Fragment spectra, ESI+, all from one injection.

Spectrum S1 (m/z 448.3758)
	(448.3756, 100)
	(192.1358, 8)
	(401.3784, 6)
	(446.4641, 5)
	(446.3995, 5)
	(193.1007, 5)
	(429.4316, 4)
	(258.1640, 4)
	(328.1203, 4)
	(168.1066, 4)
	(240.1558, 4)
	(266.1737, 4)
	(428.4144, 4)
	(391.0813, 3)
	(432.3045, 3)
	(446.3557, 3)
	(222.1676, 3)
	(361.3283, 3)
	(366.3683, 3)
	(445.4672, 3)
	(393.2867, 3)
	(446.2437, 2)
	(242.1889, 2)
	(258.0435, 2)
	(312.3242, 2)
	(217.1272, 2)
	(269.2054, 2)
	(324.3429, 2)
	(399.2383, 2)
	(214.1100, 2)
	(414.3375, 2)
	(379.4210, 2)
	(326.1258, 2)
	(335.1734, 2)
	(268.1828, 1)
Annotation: Tentative composition C26H51NNaO3+. Another ion of the same compound would help confirm this. Retention time: 584 s.

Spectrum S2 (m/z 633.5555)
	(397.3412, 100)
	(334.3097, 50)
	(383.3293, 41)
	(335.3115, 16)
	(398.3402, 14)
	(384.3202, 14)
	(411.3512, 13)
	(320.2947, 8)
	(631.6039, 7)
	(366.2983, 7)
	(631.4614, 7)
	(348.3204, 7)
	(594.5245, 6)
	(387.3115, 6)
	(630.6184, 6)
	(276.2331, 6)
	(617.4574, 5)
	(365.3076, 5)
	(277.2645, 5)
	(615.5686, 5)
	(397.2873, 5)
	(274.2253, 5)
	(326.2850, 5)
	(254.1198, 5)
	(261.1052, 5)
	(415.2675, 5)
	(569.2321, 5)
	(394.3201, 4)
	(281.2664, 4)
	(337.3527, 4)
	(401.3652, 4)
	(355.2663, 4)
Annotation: Tentative composition C39H73N2O4+. (p = 0.54). Retention time: 603 s.
Peak assignments: 397.3412 = C23H45N2O3+ | 366.2983 = C22H40NO3+ | 334.3097 = C22H40NO+ | 326.2850 = C23H36N+ | 320.2947 = C21H38NO+ | 277.2645 = C18H33N2+ | 276.2331 = C18H30NO+

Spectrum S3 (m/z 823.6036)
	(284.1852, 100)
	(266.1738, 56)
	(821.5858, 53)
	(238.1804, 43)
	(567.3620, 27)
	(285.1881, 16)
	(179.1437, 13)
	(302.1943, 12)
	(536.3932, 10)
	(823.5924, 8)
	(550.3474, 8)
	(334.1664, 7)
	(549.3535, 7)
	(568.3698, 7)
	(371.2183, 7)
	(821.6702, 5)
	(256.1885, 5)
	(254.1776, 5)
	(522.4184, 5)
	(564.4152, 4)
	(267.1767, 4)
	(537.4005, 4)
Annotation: Tentative composition C46H88KO9+. Another ion of the same compound would help confirm this. Retention time: 614 s.

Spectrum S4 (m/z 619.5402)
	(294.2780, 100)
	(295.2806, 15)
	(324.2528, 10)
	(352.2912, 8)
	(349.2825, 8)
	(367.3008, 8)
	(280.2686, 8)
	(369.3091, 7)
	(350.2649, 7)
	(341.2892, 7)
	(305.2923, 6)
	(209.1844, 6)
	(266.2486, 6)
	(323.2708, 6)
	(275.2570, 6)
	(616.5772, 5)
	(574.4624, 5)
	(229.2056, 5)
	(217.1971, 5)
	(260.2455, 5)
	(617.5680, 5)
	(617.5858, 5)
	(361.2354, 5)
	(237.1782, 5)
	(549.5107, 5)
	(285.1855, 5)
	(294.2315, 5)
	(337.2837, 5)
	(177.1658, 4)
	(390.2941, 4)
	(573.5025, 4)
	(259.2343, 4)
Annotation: Tentative composition C38H71N2O4+. Another ion of the same compound would help confirm this. (p = 0.62). Retention time: 624 s.
Peak assignments: 369.3091 = C21H41N2O3+ | 337.2837 = C20H37N2O2+ | 324.2528 = C19H34NO3+ | 294.2780 = C19H36NO+ | 285.1855 = C19H25O2+ | 275.2570 = C16H35O3+ | 266.2486 = C17H32NO+

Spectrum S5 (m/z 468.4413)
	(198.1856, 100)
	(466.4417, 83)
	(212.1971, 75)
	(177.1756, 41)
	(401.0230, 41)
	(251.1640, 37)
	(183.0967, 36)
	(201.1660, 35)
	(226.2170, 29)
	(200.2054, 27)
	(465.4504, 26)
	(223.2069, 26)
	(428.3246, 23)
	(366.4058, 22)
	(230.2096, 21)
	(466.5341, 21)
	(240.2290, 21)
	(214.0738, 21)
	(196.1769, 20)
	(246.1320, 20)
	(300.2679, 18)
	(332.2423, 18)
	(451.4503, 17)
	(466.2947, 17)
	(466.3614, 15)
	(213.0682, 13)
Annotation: Tentative composition C29H58NO3+. Retention time: 627 s.

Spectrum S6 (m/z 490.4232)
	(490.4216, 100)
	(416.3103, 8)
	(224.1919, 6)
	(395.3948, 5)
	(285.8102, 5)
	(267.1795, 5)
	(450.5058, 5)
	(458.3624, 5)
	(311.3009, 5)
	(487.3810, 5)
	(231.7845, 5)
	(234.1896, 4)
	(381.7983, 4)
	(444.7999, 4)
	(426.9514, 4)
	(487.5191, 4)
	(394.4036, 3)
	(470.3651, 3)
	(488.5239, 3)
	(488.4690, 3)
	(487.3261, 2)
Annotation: Tentative composition C29H57NNaO3+. Another ion of the same compound would help confirm this. Retention time: 627 s.

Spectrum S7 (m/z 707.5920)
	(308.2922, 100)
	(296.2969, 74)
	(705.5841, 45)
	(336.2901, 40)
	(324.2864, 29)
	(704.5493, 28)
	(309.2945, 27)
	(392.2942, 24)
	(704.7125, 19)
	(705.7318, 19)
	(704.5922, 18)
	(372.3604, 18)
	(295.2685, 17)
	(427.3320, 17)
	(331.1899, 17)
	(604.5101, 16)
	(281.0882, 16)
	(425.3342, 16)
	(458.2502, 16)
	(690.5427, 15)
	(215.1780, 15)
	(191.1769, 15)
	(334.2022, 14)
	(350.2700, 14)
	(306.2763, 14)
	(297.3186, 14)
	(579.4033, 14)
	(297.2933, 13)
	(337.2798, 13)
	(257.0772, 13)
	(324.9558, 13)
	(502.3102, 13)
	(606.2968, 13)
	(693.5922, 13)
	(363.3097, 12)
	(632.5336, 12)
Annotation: Tentative composition C42H79N2O6+. Retention time: 654 s.

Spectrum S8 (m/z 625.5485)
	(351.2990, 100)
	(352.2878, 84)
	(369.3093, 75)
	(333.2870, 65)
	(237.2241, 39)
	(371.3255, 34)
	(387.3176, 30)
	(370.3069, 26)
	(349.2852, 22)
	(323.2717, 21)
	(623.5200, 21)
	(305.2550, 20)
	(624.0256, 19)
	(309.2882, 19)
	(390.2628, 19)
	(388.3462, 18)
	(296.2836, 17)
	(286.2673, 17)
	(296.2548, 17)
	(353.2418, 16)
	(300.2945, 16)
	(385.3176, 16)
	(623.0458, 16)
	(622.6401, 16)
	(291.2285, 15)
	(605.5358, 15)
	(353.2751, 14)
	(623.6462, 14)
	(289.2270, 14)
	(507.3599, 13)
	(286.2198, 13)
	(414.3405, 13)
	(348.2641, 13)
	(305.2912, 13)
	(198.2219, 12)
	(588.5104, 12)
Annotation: Composition C37H73N2O5+; not identified further. This scan alone may not settle the call. Retention time: 655 s.

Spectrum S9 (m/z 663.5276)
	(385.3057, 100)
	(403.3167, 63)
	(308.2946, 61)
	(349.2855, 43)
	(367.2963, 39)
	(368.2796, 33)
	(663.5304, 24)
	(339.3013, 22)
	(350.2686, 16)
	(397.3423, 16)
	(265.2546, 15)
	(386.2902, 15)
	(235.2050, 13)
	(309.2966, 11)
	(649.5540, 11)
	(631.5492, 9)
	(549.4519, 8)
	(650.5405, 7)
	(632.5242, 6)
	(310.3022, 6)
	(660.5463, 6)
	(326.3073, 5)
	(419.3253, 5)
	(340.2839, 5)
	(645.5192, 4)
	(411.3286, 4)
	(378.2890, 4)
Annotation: Candidate ion formulas, none certain: C39H71N2O6+, score 0.27. Retention time: 665 s.

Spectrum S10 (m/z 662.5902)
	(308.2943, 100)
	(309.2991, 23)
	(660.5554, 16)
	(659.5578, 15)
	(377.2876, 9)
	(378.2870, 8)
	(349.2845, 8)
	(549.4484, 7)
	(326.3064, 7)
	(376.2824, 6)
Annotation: Candidate ion formulas, none certain: C38H80NO7+, score 0.09. Retention time: 666 s.

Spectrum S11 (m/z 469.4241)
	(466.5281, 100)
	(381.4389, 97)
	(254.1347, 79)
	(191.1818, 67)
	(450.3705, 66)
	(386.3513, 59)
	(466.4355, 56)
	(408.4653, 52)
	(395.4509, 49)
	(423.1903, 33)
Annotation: Tentative composition C29H57O4+. Another ion of the same compound would help confirm this. Some main peaks are unassigned, so the spectrum may be mixed. Retention time: 678 s.

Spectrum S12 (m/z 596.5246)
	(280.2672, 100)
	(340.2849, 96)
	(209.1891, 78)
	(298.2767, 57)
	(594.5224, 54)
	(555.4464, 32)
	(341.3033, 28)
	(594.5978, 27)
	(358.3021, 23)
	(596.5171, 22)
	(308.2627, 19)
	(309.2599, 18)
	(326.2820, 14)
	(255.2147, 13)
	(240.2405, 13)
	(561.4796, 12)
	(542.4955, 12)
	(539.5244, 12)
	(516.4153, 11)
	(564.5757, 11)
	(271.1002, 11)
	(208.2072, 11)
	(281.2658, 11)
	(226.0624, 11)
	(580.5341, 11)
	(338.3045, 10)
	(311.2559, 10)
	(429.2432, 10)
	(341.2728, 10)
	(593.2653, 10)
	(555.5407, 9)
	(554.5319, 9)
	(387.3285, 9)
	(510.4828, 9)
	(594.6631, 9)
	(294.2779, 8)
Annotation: Tentative composition C36H70NO5+. Retention time: 688 s.

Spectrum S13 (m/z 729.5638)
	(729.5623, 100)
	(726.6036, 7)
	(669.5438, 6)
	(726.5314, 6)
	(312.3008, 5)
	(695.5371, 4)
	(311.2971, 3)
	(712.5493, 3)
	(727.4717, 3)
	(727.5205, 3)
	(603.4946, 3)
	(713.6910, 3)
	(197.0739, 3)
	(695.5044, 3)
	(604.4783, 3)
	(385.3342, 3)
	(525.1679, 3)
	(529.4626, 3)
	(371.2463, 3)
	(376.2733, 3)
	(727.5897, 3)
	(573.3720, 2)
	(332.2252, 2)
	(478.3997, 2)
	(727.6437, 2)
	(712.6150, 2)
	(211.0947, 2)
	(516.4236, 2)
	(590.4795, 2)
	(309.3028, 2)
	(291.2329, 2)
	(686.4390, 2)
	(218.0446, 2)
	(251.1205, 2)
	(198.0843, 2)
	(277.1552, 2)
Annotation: Tentative composition C43H78NaO7+. Another ion of the same compound would help confirm this. Retention time: 710 s.

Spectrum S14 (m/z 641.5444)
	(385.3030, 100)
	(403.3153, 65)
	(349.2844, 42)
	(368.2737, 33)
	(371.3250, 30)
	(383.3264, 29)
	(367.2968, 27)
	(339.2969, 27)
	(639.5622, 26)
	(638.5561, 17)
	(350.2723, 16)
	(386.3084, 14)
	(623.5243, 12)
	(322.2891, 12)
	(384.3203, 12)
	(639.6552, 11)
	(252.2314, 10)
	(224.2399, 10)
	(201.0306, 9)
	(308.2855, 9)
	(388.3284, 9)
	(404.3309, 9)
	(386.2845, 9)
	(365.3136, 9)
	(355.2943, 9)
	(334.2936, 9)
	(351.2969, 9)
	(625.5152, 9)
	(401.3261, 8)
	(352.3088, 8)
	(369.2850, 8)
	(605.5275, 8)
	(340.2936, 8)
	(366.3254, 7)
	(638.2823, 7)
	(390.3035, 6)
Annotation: Tentative composition C37H73N2O6+. This scan alone may not settle the call. Retention time: 724 s.

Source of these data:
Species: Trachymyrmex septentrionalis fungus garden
MS platform: maXis
Extract: dichloromethane/methanol
Material: fungus garden
Method: C18 reversed phase, ESI, maXis Q-TOF
Project: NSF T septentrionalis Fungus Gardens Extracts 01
